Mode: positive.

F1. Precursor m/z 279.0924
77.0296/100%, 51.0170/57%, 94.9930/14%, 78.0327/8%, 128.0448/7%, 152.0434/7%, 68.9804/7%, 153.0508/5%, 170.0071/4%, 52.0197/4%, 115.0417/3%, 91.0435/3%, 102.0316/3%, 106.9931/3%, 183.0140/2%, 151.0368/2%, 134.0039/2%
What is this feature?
Tentative composition C8H15N4O7+. This scan alone may not settle the call. Much of the strong signal is not assigned to this ion. Observed at 1.9 min.

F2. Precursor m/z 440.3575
57.0695/100% [C4H9+], 89.0584/17% [C4H9O2+], 198.2344/12%, 55.0525/10% [C4H7+], 69.0647/7%, 58.0719/7%, 87.0421/7%, 59.0456/6%, 85.1004/6% [C6H13+], 91.0488/6%, 71.0816/5%, 73.0273/4% [C3H5O2+], 315.1556/4%, 103.0536/3%, 344.1143/2%, 57.9771/2%
Best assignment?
C22H50NO7+; most likely C22H46O7 as [M+NH4]+. No structure assigned. Observed at 2.3 min.
Possible structures for C22H46O7 [M+NH4]+ (probability): CCCCCCCCCCOCCOCCOCCOCCOCCOCCO: 0.50; none of these: 0.50

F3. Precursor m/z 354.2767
91.0530/100% [C7H7+], 79.0543/47% [C6H7+], 77.0378/42% [C6H5+], 155.0837/41% [C12H11+], 141.0707/36% [C11H9+], 81.0688/36% [C6H9+], 67.0537/33% [C5H7+], 182.1057/32%, 55.0529/28% [C4H7+], 57.0703/25% [C4H9+], 115.0560/24%, 71.0698/23%, 127.0508/22%, 75.0240/21%, 105.0669/20%, 128.0625/20%, 145.1061/20%, 157.0960/18%
Identity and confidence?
Tentative composition C24H36NO+. Another ion of the same compound would help confirm this. Observed at 1.7 min.

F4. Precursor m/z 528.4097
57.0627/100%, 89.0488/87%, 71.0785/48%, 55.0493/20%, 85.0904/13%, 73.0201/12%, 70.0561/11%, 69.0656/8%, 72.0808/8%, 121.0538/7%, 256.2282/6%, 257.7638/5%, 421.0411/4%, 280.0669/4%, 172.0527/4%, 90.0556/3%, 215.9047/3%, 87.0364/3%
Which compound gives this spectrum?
Tentative composition C26H58NO9+. This scan alone may not settle the call. Much of the strong signal is not assigned to this ion. Observed at 2.3 min.

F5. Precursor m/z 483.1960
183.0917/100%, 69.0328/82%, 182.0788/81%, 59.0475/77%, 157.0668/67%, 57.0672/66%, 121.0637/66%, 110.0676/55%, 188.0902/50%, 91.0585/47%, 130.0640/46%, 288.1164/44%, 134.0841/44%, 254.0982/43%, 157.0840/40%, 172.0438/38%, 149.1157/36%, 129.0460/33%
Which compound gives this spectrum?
Small ions: 149.1157 C7H17O3+, 59.0475 C3H7O+. Observed at 1.8 min.

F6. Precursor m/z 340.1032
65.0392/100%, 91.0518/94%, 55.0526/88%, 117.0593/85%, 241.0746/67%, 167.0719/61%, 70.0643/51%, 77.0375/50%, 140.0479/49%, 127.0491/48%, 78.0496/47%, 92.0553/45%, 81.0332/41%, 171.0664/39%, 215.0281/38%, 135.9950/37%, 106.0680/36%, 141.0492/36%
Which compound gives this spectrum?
Small ions: 70.0643 C4H8N+, 65.0392 C5H5+, 55.0526 C4H7+. Possible markers: 70.0643 (proline immonium). Observed at 1.6 min.

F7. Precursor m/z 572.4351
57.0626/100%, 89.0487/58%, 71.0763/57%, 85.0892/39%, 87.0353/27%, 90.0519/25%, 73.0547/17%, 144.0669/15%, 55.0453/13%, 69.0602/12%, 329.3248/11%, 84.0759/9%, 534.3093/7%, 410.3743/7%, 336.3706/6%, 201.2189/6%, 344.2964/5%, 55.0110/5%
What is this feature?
Ion formula C28H62NO10+; adduct and structure open. This scan alone may not settle the call. Much of the strong signal is not assigned to this ion. Observed at 2.3 min.

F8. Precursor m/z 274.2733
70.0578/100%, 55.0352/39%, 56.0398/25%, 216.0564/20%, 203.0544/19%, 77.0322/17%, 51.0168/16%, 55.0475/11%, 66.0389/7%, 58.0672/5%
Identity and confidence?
Tentative composition C16H36NO2+. Much of the strong signal is not assigned to this ion. Observed at 1.9 min.

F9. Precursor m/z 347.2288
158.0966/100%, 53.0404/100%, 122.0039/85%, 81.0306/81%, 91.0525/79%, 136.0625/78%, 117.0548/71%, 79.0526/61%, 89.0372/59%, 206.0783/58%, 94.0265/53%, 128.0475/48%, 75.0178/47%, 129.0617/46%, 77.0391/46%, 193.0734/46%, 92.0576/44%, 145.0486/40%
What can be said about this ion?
Small ions: 158.0966 C11H12N+, 77.0391 C6H5+. Observed at 1.7 min.

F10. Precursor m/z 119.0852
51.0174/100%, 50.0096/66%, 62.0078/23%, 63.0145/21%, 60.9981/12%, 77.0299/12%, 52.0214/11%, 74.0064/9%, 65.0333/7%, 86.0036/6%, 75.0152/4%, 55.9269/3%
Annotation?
Ion formula C9H11+; adduct and structure open. Much of the strong signal is not assigned to this ion. Observed at 2.1 min.

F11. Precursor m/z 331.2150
158.0944/100% [C11H12N+], 299.1493/44%, 285.1352/27%, 157.0886/24%, 300.1583/23%, 171.1019/18%, 156.0792/17% [C11H10N+], 258.1248/16% [C19H16N+ (loss of C4H11N)], 184.1113/15% [C13H14N+], 286.1403/10%, 143.0711/10%, 115.0516/10%, 182.1002/10%, 170.0942/10% [C12H12N+], 142.0682/8%, 159.0997/7%, 130.0645/7% [C9H8N+], 301.1588/7%
What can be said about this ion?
Tentatively CN1C(=CC2=[N+](C)c3ccccc3C2(C)C)C(C)(C)c2ccccc21 (C23H27N2, [M]+). Observed at 1.7 min.
Possible structures for C23H27N2 [M]+ (probability): CN1C(=CC2=[N+](C)c3ccccc3C2(C)C)C(C)(C)c2ccccc21: 0.58; none of these: 0.42

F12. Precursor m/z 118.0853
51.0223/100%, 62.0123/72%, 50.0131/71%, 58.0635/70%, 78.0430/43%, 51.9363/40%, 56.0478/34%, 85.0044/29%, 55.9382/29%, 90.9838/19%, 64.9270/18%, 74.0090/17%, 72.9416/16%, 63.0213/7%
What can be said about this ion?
Ion formula C5H12NO2+; adduct and structure open. This scan alone may not settle the call. Much of the strong signal is not assigned to this ion. Observed at 1.7 min.

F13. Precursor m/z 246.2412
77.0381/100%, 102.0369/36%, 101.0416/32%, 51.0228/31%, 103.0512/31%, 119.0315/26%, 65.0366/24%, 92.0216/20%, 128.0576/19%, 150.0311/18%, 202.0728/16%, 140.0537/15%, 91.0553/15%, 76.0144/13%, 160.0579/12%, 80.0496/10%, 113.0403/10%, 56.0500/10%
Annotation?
Ion formula C14H32NO2+; adduct and structure open. This scan alone may not settle the call. Much of the strong signal is not assigned to this ion. Observed at 1.7 min.

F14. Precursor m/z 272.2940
57.0690/100% [C4H9+], 113.0425/36%, 66.0461/32%, 93.0310/24%, 78.0452/13%, 57.0330/12% [C3H5O+], 62.0588/10% [C2H8NO+], 198.1008/7%, 155.0424/5%
What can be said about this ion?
Tentative composition C17H38NO+. This scan alone may not settle the call. Observed at 2.3 min.

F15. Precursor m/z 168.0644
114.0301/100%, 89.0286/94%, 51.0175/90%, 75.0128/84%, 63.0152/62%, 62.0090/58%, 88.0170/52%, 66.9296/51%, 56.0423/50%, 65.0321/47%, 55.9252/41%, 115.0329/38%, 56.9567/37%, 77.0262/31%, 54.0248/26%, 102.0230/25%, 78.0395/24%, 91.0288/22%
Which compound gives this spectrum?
Tentative composition C8H10NO3+. Much of the strong signal is not assigned to this ion. Observed at 1.5 min.

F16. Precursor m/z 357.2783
67.0536/100% [C5H7+], 91.0532/74% [C7H7+], 105.0709/53% [C8H9+], 79.0536/50% [C6H7+], 55.0536/46% [C4H7+], 81.0691/31% [C6H9+], 93.0692/24% [C7H9+], 119.0847/20% [C9H11+], 133.1005/19% [C10H13+], 77.0384/17% [C6H5+], 53.0374/15% [C4H5+], 117.0706/14% [C9H9+], 56.0538/12%, 103.0534/9% [C8H7+], 107.0849/8% [C8H11+], 92.0546/8%, 95.0856/8% [C7H11+], 121.0995/8% [C9H13+]
Best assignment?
Tentative composition C24H37O2+. Observed at 2.2 min.

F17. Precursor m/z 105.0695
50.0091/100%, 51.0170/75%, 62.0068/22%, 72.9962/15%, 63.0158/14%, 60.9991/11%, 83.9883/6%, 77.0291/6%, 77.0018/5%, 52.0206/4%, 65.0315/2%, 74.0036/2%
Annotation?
Ion formula C8H9+; adduct and structure open. Much of the strong signal is not assigned to this ion. Observed at 1.9 min.

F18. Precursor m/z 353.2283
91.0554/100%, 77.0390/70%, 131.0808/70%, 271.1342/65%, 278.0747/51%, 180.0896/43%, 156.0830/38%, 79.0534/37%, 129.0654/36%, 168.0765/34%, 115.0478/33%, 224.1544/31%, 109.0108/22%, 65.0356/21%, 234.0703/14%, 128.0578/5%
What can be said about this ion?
Tentative composition C20H33O5+. This scan alone may not settle the call. Much of the strong signal is not assigned to this ion. Observed at 1.8 min.

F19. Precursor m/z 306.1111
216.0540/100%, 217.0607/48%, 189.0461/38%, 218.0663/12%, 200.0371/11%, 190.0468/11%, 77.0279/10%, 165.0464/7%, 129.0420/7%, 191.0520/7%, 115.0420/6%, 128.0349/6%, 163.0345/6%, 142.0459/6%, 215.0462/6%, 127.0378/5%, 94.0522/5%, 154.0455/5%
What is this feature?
Ion formula C19H16NO3+; adduct and structure open. This scan alone may not settle the call. Much of the strong signal is not assigned to this ion. Observed at 1.5 min.

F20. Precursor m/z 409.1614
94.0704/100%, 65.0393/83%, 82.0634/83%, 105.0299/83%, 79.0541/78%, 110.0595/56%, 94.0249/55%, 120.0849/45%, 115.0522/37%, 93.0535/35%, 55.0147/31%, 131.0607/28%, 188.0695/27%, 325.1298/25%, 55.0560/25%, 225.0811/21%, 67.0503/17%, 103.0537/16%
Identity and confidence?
Small ions: 93.0535 C3H9O3+, 79.0541 C6H7+, 65.0393 C5H5+. Observed at 1.8 min.

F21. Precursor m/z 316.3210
70.0634/100% [C4H8N+], 57.0694/65% [C4H9+], 55.0526/20% [C4H7+], 53.0381/12% [C4H5+], 68.0509/9%, 58.0723/7%, 71.0851/6% [C5H11+], 55.0402/5%, 95.0622/5%, 88.0726/4%, 176.8013/4%, 56.0539/4%, 60.0434/3%
Annotation?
[M+H]+ of C19H41NO2; a weak lead is 2-[2-hydroxyethyl(pentadecyl)amino]ethanol, CCCCCCCCCCCCCCCN(CCO)CCO or something close to it. Class: Organonitrogen compounds. Observed at 2.3 min.
Possible structures for C19H41NO2 [M+H]+ (probability): 2-[2-hydroxyethyl(pentadecyl)amino]ethanol, CCCCCCCCCCCCCCCN(CCO)CCO: 0.56; none of these: 0.44

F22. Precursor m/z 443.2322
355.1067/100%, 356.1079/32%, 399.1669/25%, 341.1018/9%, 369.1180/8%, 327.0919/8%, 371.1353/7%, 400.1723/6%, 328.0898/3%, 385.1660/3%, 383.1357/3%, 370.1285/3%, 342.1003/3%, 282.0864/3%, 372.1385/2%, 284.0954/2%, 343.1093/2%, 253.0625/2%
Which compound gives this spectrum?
Ion formula C28H31N2O3+; adduct and structure open. Much of the strong signal is not assigned to this ion. Observed at 2.2 min.

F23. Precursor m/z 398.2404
91.0440/100%, 105.0564/50%, 78.0346/43% [C5H4N+], 119.0708/41% [C5H11O3+], 91.0651/37%, 93.0564/32%, 120.0639/29% [C4H10NO3+], 77.0288/25%, 382.1605/24%, 81.0217/16%, 79.0448/15%, 65.0313/15%, 103.0401/14% [C4H7O3+], 117.0582/8%, 118.0604/3%
Annotation?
C21H33N3NaO3+; most likely C21H33N3O3 as [M+Na]+. No structure assigned. Another ion of the same compound would help confirm this. Observed at 2.1 min.

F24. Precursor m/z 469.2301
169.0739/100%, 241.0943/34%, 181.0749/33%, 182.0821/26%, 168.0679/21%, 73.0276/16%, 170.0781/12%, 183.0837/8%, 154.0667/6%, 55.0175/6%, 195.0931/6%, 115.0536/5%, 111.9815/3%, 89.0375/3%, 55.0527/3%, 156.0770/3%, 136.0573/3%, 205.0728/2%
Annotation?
Small ions: 73.0276 C3H5O2+, 55.0175 C3H3O+. Observed at 1.8 min.

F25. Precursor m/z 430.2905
124.1106/100% [C8H14N+], 258.0809/86%, 91.0526/77% [C7H7+], 62.0562/68%, 144.0762/68%, 135.0798/48% [C9H11O+], 164.0964/47%, 166.0767/47%, 93.0557/42% [C3H9O3+], 102.0353/41%, 209.1321/41% [C16H17+], 217.1072/38%, 55.0171/37% [C3H3O+], 241.0866/34%, 157.0726/34%, 170.0895/33%, 291.0629/32%, 92.0575/31%
What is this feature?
Tentative composition C26H40NO4+. This scan alone may not settle the call. Observed at 1.7 min.

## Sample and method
Source: Antarctic bacteria
Acquired on: Agilent QTOF
Preparation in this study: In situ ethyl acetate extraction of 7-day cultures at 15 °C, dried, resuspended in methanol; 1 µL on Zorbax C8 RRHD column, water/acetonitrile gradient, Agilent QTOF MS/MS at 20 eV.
Medium: M1
Title: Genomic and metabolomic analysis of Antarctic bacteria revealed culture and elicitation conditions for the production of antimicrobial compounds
